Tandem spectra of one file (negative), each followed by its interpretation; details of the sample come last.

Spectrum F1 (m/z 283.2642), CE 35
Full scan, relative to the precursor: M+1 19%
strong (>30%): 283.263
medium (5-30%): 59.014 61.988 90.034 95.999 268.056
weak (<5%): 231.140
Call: Ion formula probably C18H35O2-. RT = 7.0 min

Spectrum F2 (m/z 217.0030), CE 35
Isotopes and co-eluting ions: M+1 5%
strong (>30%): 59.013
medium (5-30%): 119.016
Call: Fragments with one fitting formula: 59.013 C2H3O2-. Formula candidates: C4H11O6P2- (score 0.22, explains 56%). RT = 6.9 min

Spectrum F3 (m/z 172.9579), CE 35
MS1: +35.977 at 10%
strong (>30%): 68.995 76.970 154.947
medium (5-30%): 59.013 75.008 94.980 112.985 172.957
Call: Reads as inorganic or metal-containing ion. RT = 7.0 min

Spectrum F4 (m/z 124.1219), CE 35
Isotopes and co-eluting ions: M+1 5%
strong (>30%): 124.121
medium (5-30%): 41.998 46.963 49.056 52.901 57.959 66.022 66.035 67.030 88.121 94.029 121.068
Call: Not annotated. RT = 7.0 min

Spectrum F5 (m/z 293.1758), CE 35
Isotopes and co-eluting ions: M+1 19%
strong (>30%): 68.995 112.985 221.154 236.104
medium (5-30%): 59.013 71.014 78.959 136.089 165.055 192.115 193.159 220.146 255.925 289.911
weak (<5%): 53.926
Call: C17H25O4-; most likely C17H26O4 as [M-H]-. No structure assigned. RT = 7.0 min.
Fragment ions: 59.013 = C2H3O2-; 71.014 = C3H3O2-; 136.089 = C9H12O-•; 165.055 = C9H9O3-; 192.115 = C12H16O2-•; 193.159 = C13H21O-; 220.146 = C14H20O2-•; 221.154 = C14H21O2- loss of C3H4O2; 236.104 = C13H16O4-•
Candidates for C17H26O4 [M-H]-, with the chance of each: CC(C)(C)C1=CC(O)(CCC(=O)O)C=C(C(C)(C)C)C1=O, p=0.15; 2-(3,5-ditert-butyl-4-hydroxyphenoxy)propanoic acid, CC(Oc1cc(C(C)(C)C)c(O)c(C(C)(C)C)c1)C(=O)O, p=0.11; something else, p=0.74

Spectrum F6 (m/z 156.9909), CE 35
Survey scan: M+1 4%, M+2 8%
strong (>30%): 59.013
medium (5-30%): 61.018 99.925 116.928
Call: Losses from the precursor: H3PO4 to 59.013. Fragments with one fitting formula: 59.013 C2H3O2-. RT = 7.0 min

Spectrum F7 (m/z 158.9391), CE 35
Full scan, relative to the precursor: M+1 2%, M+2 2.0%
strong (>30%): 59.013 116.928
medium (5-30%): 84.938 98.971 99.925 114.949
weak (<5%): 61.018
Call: Reads as inorganic or metal-containing ion. This scan alone may not settle the call. RT = 7.0 min

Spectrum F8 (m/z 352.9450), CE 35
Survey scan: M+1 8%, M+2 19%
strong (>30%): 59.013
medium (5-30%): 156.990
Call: Likely salt cluster ion: C6H12O10PK2-. This scan alone may not settle the call. RT = 7.0 min

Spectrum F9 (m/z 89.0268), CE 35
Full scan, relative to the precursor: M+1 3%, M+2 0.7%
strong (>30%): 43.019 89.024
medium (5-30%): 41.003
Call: Unassigned. RT = 7.0 min

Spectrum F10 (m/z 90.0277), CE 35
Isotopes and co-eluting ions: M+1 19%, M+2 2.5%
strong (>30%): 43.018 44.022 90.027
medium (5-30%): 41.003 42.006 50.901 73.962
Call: Composition C3H5O3-; not identified further. What was isolated is the M+1 isotope of that ion. RT = 7.0 min

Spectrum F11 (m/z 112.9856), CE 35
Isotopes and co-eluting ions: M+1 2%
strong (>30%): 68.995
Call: [M-H]- of C2HF3O2; a weak lead is Trifluoroacetic acid, O=C(O)C(F)(F)F or something close to it. RT = 7.0 min.
Fragment ions: 68.995 = CF3- loss of CO2
Candidates for C2HF3O2 [M-H]-, with the chance of each: Trifluoroacetic acid, O=C(O)C(F)(F)F, p=0.49; something else, p=0.51

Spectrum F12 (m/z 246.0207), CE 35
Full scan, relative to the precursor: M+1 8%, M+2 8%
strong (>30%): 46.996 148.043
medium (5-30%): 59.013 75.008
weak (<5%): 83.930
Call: Losses from the precursor: H3PO4 to 148.043. Formula candidates: C5H13NO6PS- (score 0.60, explains 78%). If right, neutral C5H14NO6PS, [M-H]-. Assuming C5H13NO6PS-: main product ions: 148.043 C5H10NO2S-, 75.008 C2H3O3-, 59.013 C2H3O2-, 46.996 CH3S-. RT = 7.0 min

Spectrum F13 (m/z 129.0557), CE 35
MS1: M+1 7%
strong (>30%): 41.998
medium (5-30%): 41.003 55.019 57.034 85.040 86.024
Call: Composition C6H9O3-; not identified further. Much of the strong signal is not assigned to this ion. RT = 7.0 min

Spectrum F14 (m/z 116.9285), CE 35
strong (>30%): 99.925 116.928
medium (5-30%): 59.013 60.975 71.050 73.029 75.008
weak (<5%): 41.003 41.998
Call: Reads as inorganic or metal-containing ion. This scan alone may not settle the call. RT = 7.0 min

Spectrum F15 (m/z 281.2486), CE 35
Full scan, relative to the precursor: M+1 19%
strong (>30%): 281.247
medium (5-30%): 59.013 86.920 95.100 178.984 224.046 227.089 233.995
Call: Ion formula probably C18H33O2-. This scan alone may not settle the call. RT = 7.0 min

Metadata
Source: Homo sapiens
Instrument: Thermo Orbitrap Fusion Lumos Tribrid
Preparation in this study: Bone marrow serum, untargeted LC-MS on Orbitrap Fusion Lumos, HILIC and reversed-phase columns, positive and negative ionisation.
Material: bone marrow serum
Time: day 28 after CAR T infusion
Method: HILIC negative
Treatment: CD19 CAR T cell therapy
Clinical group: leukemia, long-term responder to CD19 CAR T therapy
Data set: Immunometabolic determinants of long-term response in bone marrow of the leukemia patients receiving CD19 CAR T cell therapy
